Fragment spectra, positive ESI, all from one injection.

{"spectrum_id": 1, "precursor": 368.1816, "charge": "1+", "mz_array": [72.081, 122.060, 139.086, 156.102, 162.091, 177.102, 184.097, 205.097, 208.096, 223.107, 230.102, 251.103, 251.130, 368.180], "intensity_array": [18, 16, 28, 12, 21, 29, 100, 20, 10, 16, 37, 81, 10, 25], "ann": ["C4H10N+", "C7H8NO+", "C7H11N2O+", "C8H14NO2+", "C10H12NO+", "C10H13N2O+", "C9H14NO3+", "C11H13N2O2+", "C11H14NO3+", "", "C10H16NO5+", "C12H15N2O4+", "", "precursor"]}
Annotation: Tentative composition C17H26N3O6+. Class: Carboxylic acids and derivatives. Eluted at 5.1 min.

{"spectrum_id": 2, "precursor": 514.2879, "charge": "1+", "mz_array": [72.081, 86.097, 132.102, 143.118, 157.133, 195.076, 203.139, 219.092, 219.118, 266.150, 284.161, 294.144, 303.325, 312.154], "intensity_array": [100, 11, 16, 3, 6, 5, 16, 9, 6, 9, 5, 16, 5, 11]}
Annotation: By mass alone: 157.133 C8H17N2O+, 132.102 C6H14NO2+. Eluted at 5.1 min.

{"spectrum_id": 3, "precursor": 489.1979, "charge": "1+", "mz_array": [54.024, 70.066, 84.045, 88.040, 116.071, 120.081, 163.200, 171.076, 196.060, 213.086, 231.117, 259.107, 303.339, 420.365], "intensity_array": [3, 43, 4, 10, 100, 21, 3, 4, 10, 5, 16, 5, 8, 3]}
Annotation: By mass alone: 120.081 C8H10N+, 116.071 C5H10NO2+, 88.040 C3H6NO2+. Eluted at 5.1 min.

{"spectrum_id": 4, "precursor": 248.0918, "charge": "1+", "mz_array": [72.081, 91.055, 101.023, 103.055, 107.050, 120.081, 124.087, 125.090, 131.049, 156.081, 174.091, 184.076, 202.086, 225.043], "intensity_array": [5, 7, 5, 24, 10, 62, 8, 6, 14, 8, 15, 21, 100, 20], "ann": ["", "C7H7+", "C4H5O3+", "C8H7+", "C7H7O+", "C8H10N+", "", "", "C9H7O+", "C11H10N+ (C2H4O4 lost)", "C11H12NO+ (C2H2O3 lost)", "C12H10NO+ (CH2O2 + H2O lost)", "C12H12NO2+ (CH2O2 lost)", ""]}
Annotation: Tentatively N-succinyl-phenylalanine, O=C(O)CCC(=O)NC(Cc1ccccc1)C(=O)O (C13H15NO5, [M+H-H2O]+). Eluted at 5.1 min.
Possible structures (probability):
- 0.52 N-succinyl-phenylalanine, O=C(O)CCC(=O)NC(Cc1ccccc1)C(=O)O as [M+H-H2O]+
- 0.10 2-(2,5-dioxopyrrolidin-1-yl)-3-phenylpropanoic acid, O=C(O)C(Cc1ccccc1)N1C(=O)CCC1=O as [M+H]+
- 0.38 none of these

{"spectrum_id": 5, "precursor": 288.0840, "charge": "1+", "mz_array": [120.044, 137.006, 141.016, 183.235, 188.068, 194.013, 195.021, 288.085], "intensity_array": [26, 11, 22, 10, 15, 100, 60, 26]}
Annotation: Composition C13H15NNaO5+; not identified further. This ion alone may not settle the call. Eluted at 5.2 min.

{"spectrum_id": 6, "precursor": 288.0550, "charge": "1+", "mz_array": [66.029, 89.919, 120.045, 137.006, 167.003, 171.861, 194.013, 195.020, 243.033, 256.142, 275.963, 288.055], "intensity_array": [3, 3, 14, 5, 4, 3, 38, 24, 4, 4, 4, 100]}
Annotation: Precursor loses CH3NO to 243.033. Ranked ion formulas (unconfirmed): C13H16Cl2NO2+ (56% of fragment height). If right, neutral C13H15Cl2NO2, [M+H]+. Assuming C13H16Cl2NO2+: fragments: 243.033 C12H13Cl2O+, 195.020 C10H8ClO2+, 194.013 C7H10Cl2NO+, 167.003 C6H9Cl2O+, 120.045 C7H6NO+. Eluted at 5.2 min.

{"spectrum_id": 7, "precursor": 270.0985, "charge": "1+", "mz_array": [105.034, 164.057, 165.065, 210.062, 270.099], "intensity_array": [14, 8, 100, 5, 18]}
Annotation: Ranked ion formulas (unconfirmed): C13H12N5O2+ (82% of fragment height). If right, neutral C13H11N5O2, [M+H]+. Assuming C13H12N5O2+: peaks explained: 164.057 C6H6N5O+, 105.034 C7H5O+. Eluted at 5.2 min.

{"spectrum_id": 8, "precursor": 261.1444, "charge": "1+", "mz_array": [65.039, 69.071, 83.050, 84.045, 86.097, 130.050, 132.102, 142.050, 163.015, 170.117, 198.113, 222.208, 244.117, 261.145], "intensity_array": [3, 3, 3, 41, 100, 15, 36, 2, 2, 3, 12, 5, 8, 2], "ann": ["", "", "", "C4H6NO+", "C5H12N+", "C5H8NO3+", "C6H14NO2+", "", "", "", "C10H16NO3+ (CH5NO2 lost)", "", "", "precursor"]}
Annotation: Tentatively 2-[[(4S)-4-amino-4-carboxybutanoyl]amino]hexanoic acid, CCCCC(NC(=O)CCC(N)C(=O)O)C(=O)O or a related isomer (C11H20N2O5, [M+H]+). Class: Carboxylic acids and derivatives. Eluted at 5.3 min.
Possible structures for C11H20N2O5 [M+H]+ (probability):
- 0.30 gamma-Glutamylleucine, CC(C)CC(NC(=O)CCC(N)C(=O)O)C(=O)O
- 0.15 gamma-Glu-Ile, CCC(C)C(NC(=O)CCC(N)C(=O)O)C(=O)O
- 0.08 2-[[(4S)-4-amino-4-carboxybutanoyl]amino]hexanoic acid, CCCCC(NC(=O)CCC(N)C(=O)O)C(=O)O
- 0.47 none of these

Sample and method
Source: Synechococcus elongatus
Acquired on: Q Exactive HF
Preparation in this study: Cells extracted with 20% or 80% methanol; LC-MS/MS on a Q Exactive HF.
Extract: 20% methanol
Strain: PCC 7942
Genotype: wild type
Title: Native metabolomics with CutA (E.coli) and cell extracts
Keywords: Native metabolomics, CutA
Accession: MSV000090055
